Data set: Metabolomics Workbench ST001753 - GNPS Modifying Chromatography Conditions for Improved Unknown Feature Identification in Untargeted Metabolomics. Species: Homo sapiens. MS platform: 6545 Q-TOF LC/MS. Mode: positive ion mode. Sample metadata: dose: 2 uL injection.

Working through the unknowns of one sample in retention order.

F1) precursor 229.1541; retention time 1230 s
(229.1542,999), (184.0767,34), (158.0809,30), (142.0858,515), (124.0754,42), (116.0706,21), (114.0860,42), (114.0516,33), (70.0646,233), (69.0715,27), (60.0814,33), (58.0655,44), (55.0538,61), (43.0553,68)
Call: Tentatively Tmap, CC(C(=O)N1CCCC1C(=O)[O-])[N+](C)(C)C (C11H21N2O3, [M]+). Likely class: Carboxylic acids and derivatives.
Peak assignments: 229.1542 precursor | 158.0809 C7H12NO3+ (loss of C4H9N) | 142.0858 C7H12NO2+ (loss of C4H9NO) | 124.0754 C7H10NO+ | 116.0706 C5H10NO2+ | 70.0646 C4H8N+ | 60.0814 C3H10N+ | 58.0655 C3H8N+ | 55.0538 C4H7+
Ranked candidates for C11H20N2O3 [M]+: Tmap, CC(C(=O)N1CCCC1C(=O)[O-])[N+](C)(C)C: 0.68 | none of these: 0.32

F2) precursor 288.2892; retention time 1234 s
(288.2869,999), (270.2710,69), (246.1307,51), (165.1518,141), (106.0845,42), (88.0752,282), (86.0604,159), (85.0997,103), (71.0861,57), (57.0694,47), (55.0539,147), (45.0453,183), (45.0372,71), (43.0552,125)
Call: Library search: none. No formula scored well. By mass alone: 88.0752 C4H10NO+, 86.0604 C4H8NO+, 71.0861 C5H11+, 57.0694 C4H9+, 55.0539 C4H7+.

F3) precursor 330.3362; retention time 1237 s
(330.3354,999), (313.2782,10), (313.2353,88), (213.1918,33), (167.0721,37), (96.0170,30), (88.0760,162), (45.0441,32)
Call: Best ion formula, uncertain: C20H44NO2+.

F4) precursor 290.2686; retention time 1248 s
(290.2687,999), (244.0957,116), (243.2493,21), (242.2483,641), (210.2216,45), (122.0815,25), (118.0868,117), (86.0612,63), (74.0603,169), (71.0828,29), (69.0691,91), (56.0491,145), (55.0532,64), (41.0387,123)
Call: Tentatively N,N-bis(2-hydroxyethyl)dodecan-1-amine oxide, CCCCCCCCCCCC[N+]([O-])(CCO)CCO or a related isomer (C16H35NO3, [M+H]+).
Peak assignments: 290.2687 precursor | 242.2483 C15H32NO+ (loss of CH4O2) | 210.2216 C14H28N+ (loss of C2H8O3) | 118.0868 C5H12NO2+ | 74.0603 C3H8NO+ | 69.0691 C5H9+ | 56.0491 C3H6N+ | 55.0532 C4H7+ | 41.0387 C3H5+
Ranked candidates for C16H35NO3 [M+H]+: N,N-bis(2-hydroxyethyl)dodecan-1-amine oxide, CCCCCCCCCCCC[N+]([O-])(CCO)CCO: 0.58 | none of these: 0.42

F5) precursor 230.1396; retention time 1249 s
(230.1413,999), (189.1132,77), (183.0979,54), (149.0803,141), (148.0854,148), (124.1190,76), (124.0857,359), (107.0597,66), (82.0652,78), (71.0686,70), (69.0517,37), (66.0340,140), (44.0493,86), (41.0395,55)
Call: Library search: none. No formula scored well. By mass alone: 107.0597 C6H7N2+, 82.0652 C5H8N+, 66.0340 C4H4N+, 44.0493 C2H6N+, 41.0395 C3H5+.

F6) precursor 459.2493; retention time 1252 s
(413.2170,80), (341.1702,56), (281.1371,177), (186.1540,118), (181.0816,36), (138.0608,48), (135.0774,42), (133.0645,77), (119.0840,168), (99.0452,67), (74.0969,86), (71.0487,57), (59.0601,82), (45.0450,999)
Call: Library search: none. No formula scored well. By mass alone: 74.0969 C4H12N+, 59.0601 C2H7N2+.

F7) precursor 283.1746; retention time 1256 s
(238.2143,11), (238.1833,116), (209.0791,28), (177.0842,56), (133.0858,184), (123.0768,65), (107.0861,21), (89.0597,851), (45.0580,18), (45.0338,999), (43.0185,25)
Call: Tentatively Hexaethylene glycol, OCCOCCOCCOCCOCCOCCO (C12H26O7, [M+H]+).
Peak assignments: 133.0858 C6H13O3+ | 89.0597 C4H9O2+ | 45.0338 C2H5O+
Ranked candidates for C12H26O7 [M+H]+: Hexaethylene glycol, OCCOCCOCCOCCOCCOCCO: 0.69 | none of these: 0.31

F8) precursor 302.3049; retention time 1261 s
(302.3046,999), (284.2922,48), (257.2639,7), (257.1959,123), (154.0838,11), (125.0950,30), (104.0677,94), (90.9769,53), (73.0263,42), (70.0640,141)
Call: Ion C18H40NO2+, likely [M+H]+ of C18H39NO2; structure open.

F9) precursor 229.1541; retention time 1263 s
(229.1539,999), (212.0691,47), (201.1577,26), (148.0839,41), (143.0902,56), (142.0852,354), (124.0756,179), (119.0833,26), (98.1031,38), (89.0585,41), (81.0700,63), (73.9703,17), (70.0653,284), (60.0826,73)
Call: Tentatively Tmap, CC(C(=O)N1CCCC1C(=O)[O-])[N+](C)(C)C (C11H21N2O3, [M]+). Likely class: Carboxylic acids and derivatives.
Peak assignments: 229.1539 precursor | 142.0852 C7H12NO2+ (loss of C4H9NO) | 124.0756 C7H10NO+ | 81.0700 C6H9+ | 70.0653 C4H8N+
Ranked candidates for C11H20N2O3 [M]+: Tmap, CC(C(=O)N1CCCC1C(=O)[O-])[N+](C)(C)C: 0.67 | none of these: 0.33

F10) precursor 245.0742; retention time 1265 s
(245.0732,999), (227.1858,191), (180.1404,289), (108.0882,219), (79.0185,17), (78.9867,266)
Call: Best ion formula, uncertain: C7H14N2NaO6+. A better scan would help confirm this.

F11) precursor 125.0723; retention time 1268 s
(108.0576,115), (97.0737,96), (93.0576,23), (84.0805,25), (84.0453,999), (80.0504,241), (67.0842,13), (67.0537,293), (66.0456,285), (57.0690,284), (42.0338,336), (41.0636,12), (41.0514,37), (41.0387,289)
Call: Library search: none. No formula scored well. Losses from the precursor: CH3NO to 80.0504. By mass alone: 67.0537 C5H7+, 42.0338 C2H4N+, 41.0387 C3H5+.

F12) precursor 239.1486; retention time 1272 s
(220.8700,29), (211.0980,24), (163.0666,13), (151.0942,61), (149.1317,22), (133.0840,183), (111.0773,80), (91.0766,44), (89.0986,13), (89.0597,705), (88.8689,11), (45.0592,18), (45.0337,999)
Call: Best ion formula, uncertain: C10H23O6+. The call may need more than this one scan.
Peak assignments: 89.0597 C4H9O2+ | 45.0337 C2H5O+
Ranked candidates for C10H22O6 [M+H]+: pentaethylene glycol, OCCOCCOCCOCCOCCO: 0.47 | none of these: 0.53

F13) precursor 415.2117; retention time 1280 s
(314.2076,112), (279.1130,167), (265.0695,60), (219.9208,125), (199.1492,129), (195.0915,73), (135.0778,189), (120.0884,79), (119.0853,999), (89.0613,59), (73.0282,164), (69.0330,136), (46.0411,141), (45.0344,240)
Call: Ion C24H31O6+, likely [M+H]+ of C24H30O6; structure open.
Peak assignments: 265.0695 C13H13O6+ | 119.0853 C9H11+ | 73.0282 C3H5O2+ | 69.0330 C4H5O+
Ranked candidates for C24H30O6 [M+H]+: Austinoneol, C=C1C2(C)CC3=C(C)C4(C=CC(=O)OC4(C)C)CCC3(C)C1(C(=O)OC)C(=O)C2O: 0.11 | none of these: 0.89

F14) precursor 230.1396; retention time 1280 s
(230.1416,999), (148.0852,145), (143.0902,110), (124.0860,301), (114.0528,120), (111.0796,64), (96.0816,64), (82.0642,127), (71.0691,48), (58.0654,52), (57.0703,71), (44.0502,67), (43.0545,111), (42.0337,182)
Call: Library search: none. No formula scored well. By mass alone: 124.0860 C6H10N3+, 82.0642 C5H8N+, 58.0654 C3H8N+, 57.0703 C4H9+, 44.0502 C2H6N+, 43.0545 C3H7+, 42.0337 C2H4N+.

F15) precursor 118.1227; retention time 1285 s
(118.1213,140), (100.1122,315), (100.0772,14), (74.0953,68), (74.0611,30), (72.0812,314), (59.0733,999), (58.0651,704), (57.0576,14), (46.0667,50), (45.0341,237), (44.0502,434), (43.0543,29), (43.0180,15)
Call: Likely N,N-Diethylethanolamine, CCN(CC)CCO (C6H15NO, [M+H]+).
Peak assignments: 118.1213 precursor | 100.1122 C6H14N+ (loss of H2O) | 74.0953 C4H12N+ (loss of C2H4O) | 72.0812 C4H10N+ (loss of C2H6O) | 58.0651 C3H8N+ (loss of C3H8O) | 45.0341 C2H5O+ (loss of C4H11N) | 44.0502 C2H6N+ (loss of C4H10O)
Ranked candidates for C6H15NO [M+H]+: N,N-Diethylethanolamine, CCN(CC)CCO: 0.80 | none of these: 0.20

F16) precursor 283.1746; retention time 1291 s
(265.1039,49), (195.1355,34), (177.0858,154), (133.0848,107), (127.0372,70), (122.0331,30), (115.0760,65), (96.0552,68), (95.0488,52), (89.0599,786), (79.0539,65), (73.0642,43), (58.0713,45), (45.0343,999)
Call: Tentatively Hexaethylene glycol, OCCOCCOCCOCCOCCOCCO (C12H26O7, [M+H]+). Likely class: Organooxygen compounds.
Peak assignments: 133.0848 C6H13O3+ | 115.0760 C6H11O2+ | 95.0488 C6H7O+ | 89.0599 C4H9O2+ | 79.0539 C6H7+ | 73.0642 C4H9O+ | 45.0343 C2H5O+
Ranked candidates for C12H26O7 [M+H]+: Hexaethylene glycol, OCCOCCOCCOCCOCCOCCO: 0.68 | none of these: 0.32

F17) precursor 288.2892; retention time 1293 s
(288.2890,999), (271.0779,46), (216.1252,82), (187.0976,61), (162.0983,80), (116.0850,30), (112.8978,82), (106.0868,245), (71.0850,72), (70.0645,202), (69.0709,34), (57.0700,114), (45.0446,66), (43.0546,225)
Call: Ion C17H38NO2+, likely [M+H]+ of C17H37NO2; structure open.
Peak assignments: 288.2890 precursor | 106.0868 C4H12NO2+ | 71.0850 C5H11+ | 70.0645 C4H8N+ | 57.0700 C4H9+ | 43.0546 C3H7+

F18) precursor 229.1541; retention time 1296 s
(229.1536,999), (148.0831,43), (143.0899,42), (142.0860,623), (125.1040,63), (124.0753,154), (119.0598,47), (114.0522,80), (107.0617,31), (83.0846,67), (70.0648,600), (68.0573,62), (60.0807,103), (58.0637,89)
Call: Tentatively Tmap, CC(C(=O)N1CCCC1C(=O)[O-])[N+](C)(C)C (C11H21N2O3, [M]+). Likely class: Carboxylic acids and derivatives.
Peak assignments: 229.1536 precursor | 142.0860 C7H12NO2+ (loss of C4H9NO) | 124.0753 C7H10NO+ | 119.0598 C7H7N2+ | 83.0846 C6H11+ | 70.0648 C4H8N+ | 60.0807 C3H10N+
Ranked candidates for C11H20N2O3 [M]+: Tmap, CC(C(=O)N1CCCC1C(=O)[O-])[N+](C)(C)C: 0.69 | none of these: 0.31

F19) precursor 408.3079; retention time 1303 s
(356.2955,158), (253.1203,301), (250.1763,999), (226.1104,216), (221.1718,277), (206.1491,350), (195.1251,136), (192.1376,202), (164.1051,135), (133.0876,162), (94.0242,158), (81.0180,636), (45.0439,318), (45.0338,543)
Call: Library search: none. No formula scored well. By mass alone: 45.0338 C2H5O+.

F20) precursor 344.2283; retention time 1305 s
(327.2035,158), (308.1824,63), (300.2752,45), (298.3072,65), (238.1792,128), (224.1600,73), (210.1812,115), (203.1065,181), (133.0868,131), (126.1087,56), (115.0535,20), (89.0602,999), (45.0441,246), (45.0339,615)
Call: Best ion formula, uncertain: C14H34NO8+. The call may need more than this one scan.
Peak assignments: 89.0602 C4H9O2+ | 45.0339 C2H5O+
Ranked candidates for C14H30O8 [M+NH4]+: heptaethylene glycol, OCCOCCOCCOCCOCCOCCOCCO: 0.51 | none of these: 0.49

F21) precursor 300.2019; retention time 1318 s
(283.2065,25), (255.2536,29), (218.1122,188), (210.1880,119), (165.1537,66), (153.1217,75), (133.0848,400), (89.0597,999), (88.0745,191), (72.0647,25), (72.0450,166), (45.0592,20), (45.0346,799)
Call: Likely Hexaethylene glycol, OCCOCCOCCOCCOCCOCCO (C12H26O7, [M+NH4]+).
Peak assignments: 133.0848 C6H13O3+ from *CCOCCOCCO | 89.0597 C4H9O2+ from *CCOCCO
Ranked candidates for C12H26O7 [M+NH4]+: Hexaethylene glycol, OCCOCCOCCOCCOCCOCCO: 0.88 | none of these: 0.12

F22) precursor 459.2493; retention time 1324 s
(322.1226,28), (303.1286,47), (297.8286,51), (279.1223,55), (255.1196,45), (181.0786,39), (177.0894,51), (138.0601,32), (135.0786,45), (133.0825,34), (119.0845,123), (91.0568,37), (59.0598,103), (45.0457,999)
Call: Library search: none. No formula scored well. By mass alone: 119.0845 C9H11+, 59.0598 C2H7N2+.

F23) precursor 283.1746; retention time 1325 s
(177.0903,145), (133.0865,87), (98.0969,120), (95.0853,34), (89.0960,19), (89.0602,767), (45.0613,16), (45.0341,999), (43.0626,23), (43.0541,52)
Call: Tentatively Hexaethylene glycol, OCCOCCOCCOCCOCCOCCO (C12H26O7, [M+H]+).
Peak assignments: 133.0865 C6H13O3+ | 89.0602 C4H9O2+ | 45.0341 C2H5O+ | 43.0541 C3H7+
Ranked candidates for C12H26O7 [M+H]+: Hexaethylene glycol, OCCOCCOCCOCCOCCOCCO: 0.69 | none of these: 0.31

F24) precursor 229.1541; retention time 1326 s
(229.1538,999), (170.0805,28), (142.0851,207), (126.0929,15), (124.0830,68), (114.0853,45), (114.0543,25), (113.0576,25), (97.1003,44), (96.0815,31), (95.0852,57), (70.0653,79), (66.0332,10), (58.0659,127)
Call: Tentatively Tmap, CC(C(=O)N1CCCC1C(=O)[O-])[N+](C)(C)C (C11H21N2O3, [M]+). Likely class: Carboxylic acids and derivatives. A better scan would help confirm this.
Peak assignments: 229.1538 precursor | 170.0805 C8H12NO3+ (loss of C3H9N) | 142.0851 C7H12NO2+ (loss of C4H9NO) | 114.0543 C5H8NO2+ | 97.1003 C7H13+ | 96.0815 C6H10N+ | 95.0852 C7H11+ | 70.0653 C4H8N+ | 66.0332 C4H4N+ | 58.0659 C3H8N+
Ranked candidates for C11H20N2O3 [M]+: Tmap, CC(C(=O)N1CCCC1C(=O)[O-])[N+](C)(C)C: 0.62 | none of these: 0.38

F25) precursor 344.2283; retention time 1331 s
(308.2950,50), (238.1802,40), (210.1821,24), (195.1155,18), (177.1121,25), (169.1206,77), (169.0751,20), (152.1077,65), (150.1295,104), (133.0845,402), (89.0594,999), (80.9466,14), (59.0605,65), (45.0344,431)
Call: heptaethylene glycol, OCCOCCOCCOCCOCCOCCOCCO; C14H30O8, [M+NH4]+. No standard was run. A better scan would help confirm this.
Peak assignments: 89.0594 C4H9O2+ from *CCOCCO | 45.0344 C2H5O+
Ranked candidates for C14H30O8 [M+NH4]+: heptaethylene glycol, OCCOCCOCCOCCOCCOCCOCCO: 0.91 | none of these: 0.09

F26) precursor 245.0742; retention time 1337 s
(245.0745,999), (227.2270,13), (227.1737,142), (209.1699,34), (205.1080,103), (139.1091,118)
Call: Best ion formula, uncertain: C7H14N2NaO6+. A better scan would help confirm this.

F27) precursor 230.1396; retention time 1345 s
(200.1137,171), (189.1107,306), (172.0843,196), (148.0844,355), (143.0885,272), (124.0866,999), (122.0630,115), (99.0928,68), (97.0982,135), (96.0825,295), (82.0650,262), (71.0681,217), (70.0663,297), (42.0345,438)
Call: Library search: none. No formula scored well. By mass alone: 82.0650 C5H8N+, 42.0345 C2H4N+.

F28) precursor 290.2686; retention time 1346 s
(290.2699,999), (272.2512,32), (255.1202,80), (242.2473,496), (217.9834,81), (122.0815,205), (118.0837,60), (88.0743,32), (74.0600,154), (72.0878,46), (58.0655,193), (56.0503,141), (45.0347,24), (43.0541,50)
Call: Tentatively N,N-bis(2-hydroxyethyl)dodecan-1-amine oxide, CCCCCCCCCCCC[N+]([O-])(CCO)CCO or a related isomer (C16H35NO3, [M+H]+).
Peak assignments: 290.2699 precursor | 242.2473 C15H32NO+ (loss of CH4O2) | 122.0815 C4H12NO3+ | 74.0600 C3H8NO+ | 58.0655 C3H8N+ | 56.0503 C3H6N+ | 43.0541 C3H7+
Ranked candidates for C16H35NO3 [M+H]+: N,N-bis(2-hydroxyethyl)dodecan-1-amine oxide, CCCCCCCCCCCC[N+]([O-])(CCO)CCO: 0.29 | none of these: 0.71

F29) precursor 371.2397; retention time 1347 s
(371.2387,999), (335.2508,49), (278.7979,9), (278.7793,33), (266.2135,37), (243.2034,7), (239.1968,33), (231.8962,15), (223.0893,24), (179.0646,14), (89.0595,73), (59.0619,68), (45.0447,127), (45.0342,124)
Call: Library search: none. No formula scored well. Losses from the precursor: C5H8O4 to 239.1968. By mass alone: 89.0595 C4H9O2+, 45.0342 C2H5O+. Commonly read as 89.0595 (polyethylene glycol unit), though other structures fit.
